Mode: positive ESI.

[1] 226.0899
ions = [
    (107.049,100.0,"C7H7O+ loss of C4H9NOS"),
    (162.091,54.9,"C10H12NO+ loss of CH4OS"),
    (149.060,46.6,"C9H9O2+ loss of C2H7NS"),
    (150.027,16.9),
    (226.087,14.2),
    (91.054,12.3,"C7H7+ loss of C4H9NO2S"),
    (149.024,11.3),
    (163.112,11.3,"C11H15O+ loss of HNOS"),
    (151.076,11.2,"C9H11O2+ loss of C2H5NS"),
    (180.102,10.7,"C10H14NO2+ loss of CH2S"),
    (151.039,9.5),
    (123.081,9.0,"C8H11O+ loss of C3H5NOS"),
    (165.103,8.7),
    (95.049,7.4,"C6H7O+ loss of C5H9NOS"),
    (125.060,7.1,"C7H9O2+ loss of C4H7NS"),
    (129.078,7.0),
    (90.037,6.9,"C3H8NS+ loss of C8H8O2"),
    (95.086,6.8,"C7H11+ loss of C4H5NO2S")
]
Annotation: C11H16NO2S+; most likely C11H15NO2S as [M+H]+. No structure assigned. Confidence 0.75. RT 1.9 min.
Candidates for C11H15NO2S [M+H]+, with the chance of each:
- Ethiofencarb, CCSCc1ccccc1OC(=O)NC, p=21%
- O=C(O)C(Cc1ccccc1)NCCS, p=14%
- something else, p=65%

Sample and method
Organism: Homo sapiens
Mass spectrometer: Q Exactive
Preparation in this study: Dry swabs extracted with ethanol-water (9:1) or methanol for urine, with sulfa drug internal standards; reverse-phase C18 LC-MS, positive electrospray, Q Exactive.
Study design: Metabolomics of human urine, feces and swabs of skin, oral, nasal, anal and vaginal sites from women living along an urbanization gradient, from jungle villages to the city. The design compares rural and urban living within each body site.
Clinical group: healthy
Method: C18 positive ESI, Q Exactive
Material: urine
Extract: methanol
Project: Amerindians UrbanizationGradient
